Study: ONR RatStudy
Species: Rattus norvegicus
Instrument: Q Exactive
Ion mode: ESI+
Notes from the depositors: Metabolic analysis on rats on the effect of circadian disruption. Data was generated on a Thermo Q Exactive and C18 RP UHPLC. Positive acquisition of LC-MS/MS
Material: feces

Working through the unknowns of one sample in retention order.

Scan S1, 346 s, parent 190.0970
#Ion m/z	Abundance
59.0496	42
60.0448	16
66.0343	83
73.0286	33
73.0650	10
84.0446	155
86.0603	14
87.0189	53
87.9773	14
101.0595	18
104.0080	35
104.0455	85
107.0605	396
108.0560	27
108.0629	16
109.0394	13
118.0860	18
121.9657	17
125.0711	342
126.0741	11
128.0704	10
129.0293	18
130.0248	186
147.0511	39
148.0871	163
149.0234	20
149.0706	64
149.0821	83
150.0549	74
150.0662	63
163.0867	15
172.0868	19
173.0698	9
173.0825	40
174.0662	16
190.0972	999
Likely formula C10H11N3O ([M+H]+, ion C10H12N3O+). A better scan would help confirm this.
Chance of each structure for C10H11N3O [M+H]+: Cc1cc(C)n2c(=O)cc(C)nc2n1 (in silico) (16%); something else (84%)
Fragment ions: m/z 59.0496 C3H7O+; m/z 60.0448 C2H6NO+; m/z 66.0343 C4H4N+; m/z 84.0446 C4H6NO+; m/z 107.0605 C6H7N2+ loss of C4H5NO; m/z 108.0560 C5H6N3+ loss of C5H6O; m/z 125.0711 C6H9N2O+ loss of C4H3N; m/z 148.0871 C8H10N3+ loss of C2H2O; m/z 149.0706 C8H9N2O+ loss of C2H3N; m/z 150.0662 C7H8N3O+ loss of C3H4; m/z 172.0868 C10H10N3+ loss of H2O; m/z 174.0662 C9H8N3O+ loss of CH4; m/z 190.0972 precursor

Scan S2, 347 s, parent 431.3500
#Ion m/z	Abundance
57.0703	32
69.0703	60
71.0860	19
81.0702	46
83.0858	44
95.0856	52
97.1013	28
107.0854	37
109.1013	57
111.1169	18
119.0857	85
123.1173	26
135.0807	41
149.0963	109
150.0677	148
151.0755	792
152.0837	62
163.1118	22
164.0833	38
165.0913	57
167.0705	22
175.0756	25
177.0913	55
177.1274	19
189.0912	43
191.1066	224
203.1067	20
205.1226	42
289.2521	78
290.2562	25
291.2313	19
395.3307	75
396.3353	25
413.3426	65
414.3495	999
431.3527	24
The ion is C28H47O3+. A better scan would help confirm this.
Fragment ions: m/z 69.0703 C5H9+; m/z 81.0702 C6H9+; m/z 83.0858 C6H11+; m/z 95.0856 C7H11+; m/z 109.1013 C8H13+; m/z 119.0857 C9H11+; m/z 135.0807 C9H11O+; m/z 149.0963 C10H13O+; m/z 150.0677 C9H10O2+•; m/z 151.0755 C9H11O2+; m/z 165.0913 C10H13O2+; m/z 177.0913 C11H13O2+; m/z 189.0912 C12H13O2+; m/z 191.1066 C12H15O2+; m/z 205.1226 C13H17O2+; m/z 289.2521 C20H33O+; m/z 395.3307 C28H43O+ loss of 2 H2O; m/z 413.3426 C28H45O2+ loss of H2O; m/z 414.3495 C28H46O2+•; m/z 431.3527 precursor

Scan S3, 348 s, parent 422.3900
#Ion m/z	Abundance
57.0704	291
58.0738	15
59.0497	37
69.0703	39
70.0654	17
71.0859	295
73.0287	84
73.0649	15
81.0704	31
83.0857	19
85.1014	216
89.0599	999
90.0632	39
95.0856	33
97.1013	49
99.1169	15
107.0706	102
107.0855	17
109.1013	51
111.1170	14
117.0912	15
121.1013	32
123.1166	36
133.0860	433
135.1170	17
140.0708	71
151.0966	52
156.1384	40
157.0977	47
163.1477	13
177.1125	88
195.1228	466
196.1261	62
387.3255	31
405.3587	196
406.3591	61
By mass alone: 109.1013 C8H13+, 107.0706 C4H11O3+, 89.0599 C4H9O2+, 85.1014 C6H13+, 73.0287 C3H5O2+, 71.0859 C5H11+, 57.0704 C4H9+. Possible markers: 89.0599 (polyethylene glycol unit). No formula scored well. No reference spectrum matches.

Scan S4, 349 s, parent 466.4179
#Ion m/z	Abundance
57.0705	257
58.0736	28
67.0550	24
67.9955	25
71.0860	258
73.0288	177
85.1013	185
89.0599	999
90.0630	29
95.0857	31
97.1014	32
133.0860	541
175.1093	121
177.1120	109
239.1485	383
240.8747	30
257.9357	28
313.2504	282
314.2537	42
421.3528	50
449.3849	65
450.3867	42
By mass alone: 89.0599 C4H9O2+, 85.1013 C6H13+, 73.0288 C3H5O2+, 71.0860 C5H11+, 57.0705 C4H9+. Possible markers: 89.0599 (polyethylene glycol unit). No formula scored well. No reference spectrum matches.

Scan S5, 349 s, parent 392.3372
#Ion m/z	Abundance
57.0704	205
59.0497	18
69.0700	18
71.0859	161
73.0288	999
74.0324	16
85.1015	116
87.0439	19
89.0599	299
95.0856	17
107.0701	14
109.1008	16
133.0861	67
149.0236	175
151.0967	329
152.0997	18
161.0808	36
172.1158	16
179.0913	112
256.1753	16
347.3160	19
Likely formula C21H42O5 ([M+NH4]+, ion C21H46NO5+).
Chance of each structure for C21H42O5 [M+NH4]+: CCCCCCCCCCCCCCOCCOCCOCCOC=O (in silico) (17%); something else (83%)
Fragment ions: m/z 57.0704 C4H9+; m/z 71.0859 C5H11+; m/z 73.0288 C3H5O2+; m/z 85.1015 C6H13+; m/z 151.0967 C6H15O4+; m/z 179.0913 C7H15O5+

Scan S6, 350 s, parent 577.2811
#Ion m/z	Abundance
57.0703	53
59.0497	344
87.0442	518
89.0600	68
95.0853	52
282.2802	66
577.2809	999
By mass alone: 95.0853 C7H11+, 89.0600 C4H9O2+, 87.0442 C4H7O2+, 59.0497 C3H7O+, 57.0703 C4H9+. Candidate ion formulas, none certain: C22H45N2O15+ (score 0.15, explains 100%). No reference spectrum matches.

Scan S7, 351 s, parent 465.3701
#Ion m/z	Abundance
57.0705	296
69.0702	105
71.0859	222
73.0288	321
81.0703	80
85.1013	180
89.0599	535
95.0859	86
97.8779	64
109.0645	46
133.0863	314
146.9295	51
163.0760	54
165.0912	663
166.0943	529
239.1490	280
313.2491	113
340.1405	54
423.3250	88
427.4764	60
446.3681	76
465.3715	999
Likely formula C30H50O2 ([M+Na]+, ion C30H50NaO2+). This ion alone may not settle the call.
Fragment ions: m/z 57.0705 C4H9+; m/z 69.0702 C5H9+; m/z 71.0859 C5H11+; m/z 73.0288 C3H5O2+; m/z 81.0703 C6H9+; m/z 85.1013 C6H13+; m/z 95.0859 C7H11+; m/z 109.0645 C7H9O+; m/z 163.0760 C10H11O2+; m/z 165.0912 C10H13O2+; m/z 313.2491 C20H34NaO+; m/z 423.3250 C27H44NaO2+ loss of C3H6; m/z 465.3715 precursor

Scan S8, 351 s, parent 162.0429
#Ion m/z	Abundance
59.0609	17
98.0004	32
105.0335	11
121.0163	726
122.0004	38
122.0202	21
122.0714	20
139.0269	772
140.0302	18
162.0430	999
Likely calcium adduct ion: CaC2H10N4O2+.

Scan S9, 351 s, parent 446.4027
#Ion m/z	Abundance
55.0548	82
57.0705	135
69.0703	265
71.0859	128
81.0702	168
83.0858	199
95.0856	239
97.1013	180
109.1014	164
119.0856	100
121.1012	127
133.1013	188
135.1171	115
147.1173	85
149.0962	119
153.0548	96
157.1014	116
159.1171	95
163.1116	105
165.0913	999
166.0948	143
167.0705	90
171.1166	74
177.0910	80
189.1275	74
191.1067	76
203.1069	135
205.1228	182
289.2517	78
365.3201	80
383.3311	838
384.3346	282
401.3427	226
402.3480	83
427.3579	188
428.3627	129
By mass alone: 171.1166 C13H15+, 159.1171 C12H15+, 157.1014 C12H13+, 147.1173 C11H15+, 135.1171 C10H15+, 133.1013 C10H13+, 121.1012 C9H13+, 119.0856 C9H11+, 109.1014 C8H13+, 97.1013 C7H13+, 95.0856 C7H11+, 83.0858 C6H11+, 81.0702 C6H9+, 71.0859 C5H11+, 69.0703 C5H9+, 57.0705 C4H9+, 55.0548 C4H7+. No formula scored well. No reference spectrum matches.

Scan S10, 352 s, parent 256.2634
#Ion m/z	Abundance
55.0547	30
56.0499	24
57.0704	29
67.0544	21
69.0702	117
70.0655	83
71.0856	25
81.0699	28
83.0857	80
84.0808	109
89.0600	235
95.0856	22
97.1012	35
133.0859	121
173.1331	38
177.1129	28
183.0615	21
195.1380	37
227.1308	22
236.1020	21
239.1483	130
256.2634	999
Tentative composition C16H34NO+.

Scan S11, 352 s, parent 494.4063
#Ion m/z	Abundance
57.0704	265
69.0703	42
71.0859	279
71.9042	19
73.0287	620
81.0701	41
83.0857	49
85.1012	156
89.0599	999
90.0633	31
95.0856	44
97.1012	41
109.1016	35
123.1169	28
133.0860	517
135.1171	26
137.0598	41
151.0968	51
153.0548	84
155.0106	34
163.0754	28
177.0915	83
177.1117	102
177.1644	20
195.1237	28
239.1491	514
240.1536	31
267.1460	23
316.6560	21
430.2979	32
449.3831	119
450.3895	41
Likely formula C26H52O7 ([M+NH4]+, ion C26H56NO7+). Class: Carboxylic acids and derivatives.
Chance of each structure for C26H52O7 [M+NH4]+: CCCCCCCCCCCCCCCOCCOCCOCCOCCOCCOC=O (in silico) (9%); CCCCCCCCCCCCCCCC(=O)OCCOCCOCCOCCOCCO (5%); something else (86%)
Fragment ions: m/z 57.0704 C4H9+; m/z 69.0703 C5H9+; m/z 71.0859 C5H11+; m/z 73.0287 C3H5O2+; m/z 81.0701 C6H9+; m/z 83.0857 C6H11+; m/z 85.1012 C6H13+; m/z 95.0856 C7H11+; m/z 97.1012 C7H13+; m/z 137.0598 C8H9O2+; m/z 151.0968 C6H15O4+; m/z 153.0548 C8H9O3+; m/z 177.0915 C11H13O2+; m/z 239.1491 C10H23O6+; m/z 449.3831 C25H53O6+ loss of CH3NO

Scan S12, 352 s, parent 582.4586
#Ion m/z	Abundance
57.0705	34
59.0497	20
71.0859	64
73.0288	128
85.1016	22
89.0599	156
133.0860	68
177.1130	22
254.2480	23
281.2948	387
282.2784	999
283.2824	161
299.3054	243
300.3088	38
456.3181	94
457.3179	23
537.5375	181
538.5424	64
Tentative composition C30H64NO9+.
Fragment ions: m/z 71.0859 C5H11+; m/z 73.0288 C3H5O2+; m/z 89.0599 C4H9O2+; m/z 133.0860 C6H13O3+; m/z 282.2784 C18H36NO+; m/z 456.3181 C21H46NO9+

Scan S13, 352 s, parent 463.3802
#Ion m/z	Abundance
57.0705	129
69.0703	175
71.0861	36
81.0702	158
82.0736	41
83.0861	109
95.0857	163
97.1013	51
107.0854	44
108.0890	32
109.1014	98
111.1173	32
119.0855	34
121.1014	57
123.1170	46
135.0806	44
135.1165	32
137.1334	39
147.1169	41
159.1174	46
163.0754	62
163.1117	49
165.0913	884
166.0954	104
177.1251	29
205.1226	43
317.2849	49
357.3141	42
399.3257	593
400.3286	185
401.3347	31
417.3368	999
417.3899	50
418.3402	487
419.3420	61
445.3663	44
Likely formula C29H50O4 ([M+H]+, ion C29H51O4+). A better scan would help confirm this.
Chance of each structure for C29H50O4 [M+H]+: Cc1c(C)c2c(c(C)c1O)CCC(C)(CCCC(C)CCCC(C)(O)CCCC(C)(C)O)O2 (13%); Cc1c(C)c2c(c(C)c1O)CCC(C)(CCCC(C)CC(O)CC(C)CCCC(C)(C)O)O2 (3%); CC1=C(C)C(=O)C(CCC(C)(O)CCCC(C)CCCC(C)CCCC(C)CO)=C(C)C1=O (3%); something else (81%)
Fragment ions: m/z 57.0705 C4H9+; m/z 69.0703 C5H9+; m/z 81.0702 C6H9+; m/z 83.0861 C6H11+; m/z 95.0857 C7H11+; m/z 97.1013 C7H13+; m/z 107.0854 C8H11+; m/z 109.1014 C8H13+; m/z 121.1014 C9H13+; m/z 123.1170 C9H15+; m/z 135.0806 C9H11O+; m/z 147.1169 C11H15+; m/z 159.1174 C12H15+; m/z 163.0754 C10H11O2+; m/z 163.1117 C11H15O+; m/z 165.0913 C10H13O2+; m/z 205.1226 C13H17O2+; m/z 317.2849 C22H37O+; m/z 357.3141 C25H41O+; m/z 399.3257 C27H43O2+ loss of C2H8O2; m/z 417.3368 C27H45O3+ loss of C2H6O; m/z 445.3663 C29H49O3+ loss of H2O

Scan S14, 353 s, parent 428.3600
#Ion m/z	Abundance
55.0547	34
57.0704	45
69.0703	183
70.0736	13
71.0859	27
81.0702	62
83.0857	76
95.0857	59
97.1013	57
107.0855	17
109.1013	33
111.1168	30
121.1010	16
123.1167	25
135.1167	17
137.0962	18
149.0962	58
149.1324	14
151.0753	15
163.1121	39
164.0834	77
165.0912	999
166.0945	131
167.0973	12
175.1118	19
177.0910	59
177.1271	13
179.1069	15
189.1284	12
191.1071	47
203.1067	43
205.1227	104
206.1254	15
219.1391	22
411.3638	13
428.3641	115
By mass alone: 97.1013 C7H13+, 95.0857 C7H11+, 83.0857 C6H11+, 81.0702 C6H9+, 69.0703 C5H9+. No formula scored well. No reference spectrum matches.

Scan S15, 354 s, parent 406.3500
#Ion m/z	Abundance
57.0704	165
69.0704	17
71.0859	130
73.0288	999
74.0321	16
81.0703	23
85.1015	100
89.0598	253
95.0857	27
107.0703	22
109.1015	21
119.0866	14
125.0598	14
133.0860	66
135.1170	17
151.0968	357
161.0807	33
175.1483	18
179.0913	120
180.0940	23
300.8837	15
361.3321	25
Tentative composition C22H48NO5+. A better scan would help confirm this.
Chance of each structure for C22H44O5 [M+NH4]+: CCCCCCCCCCCCCCCOCCOCCOCCOC=O (in silico) (12%); something else (88%)
Fragment ions: m/z 57.0704 C4H9+; m/z 71.0859 C5H11+; m/z 73.0288 C3H5O2+; m/z 85.1015 C6H13+; m/z 151.0968 C6H15O4+; m/z 179.0913 C7H15O5+

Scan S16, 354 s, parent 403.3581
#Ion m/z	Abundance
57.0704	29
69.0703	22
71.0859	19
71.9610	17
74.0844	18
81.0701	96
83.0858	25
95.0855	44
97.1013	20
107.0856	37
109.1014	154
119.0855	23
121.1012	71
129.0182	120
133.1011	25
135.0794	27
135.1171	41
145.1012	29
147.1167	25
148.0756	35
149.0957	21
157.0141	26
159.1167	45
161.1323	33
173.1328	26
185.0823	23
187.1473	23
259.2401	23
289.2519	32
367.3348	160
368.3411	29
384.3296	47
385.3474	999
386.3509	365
Tentative composition C27H47O2+.
Chance of each structure for C27H46O2 [M+H]+: 7alpha-Hydroxycholesterol, CC(C)CCCC(C)C1CCC2C3C(O)C=C4CC(O)CCC4(C)C3CCC12C (27%); CC(C)CCCC(C)C1CCC2(O)C3CC=C4CC(O)CCC4(C)C3CCC12C (13%); 5Alpha-Cholestan-3Beta-Ol-6-One, CC(C)CCCC(C)C1CCC2C3CC(=O)C4CC(O)CCC4(C)C3CCC12C (8%); CCCCCCCCC1CCC2C3CC(=O)C4CC(O)CCC4(C)C3CCC12C (5%); 5a-hydroxy-6-ketocholestane, CC(C)CCCC(C)C1CCC2C3CC(=O)C4(O)CCCCC4(C)C3CCC12C (3%); something else (44%)
Fragment ions: m/z 81.0701 C6H9+; m/z 95.0855 C7H11+; m/z 109.1014 C8H13+; m/z 121.1012 C9H13+; m/z 135.1171 C10H15+; m/z 159.1167 C12H15+; m/z 367.3348 C27H43+ loss of 2 H2O; m/z 385.3474 C27H45O+ loss of H2O
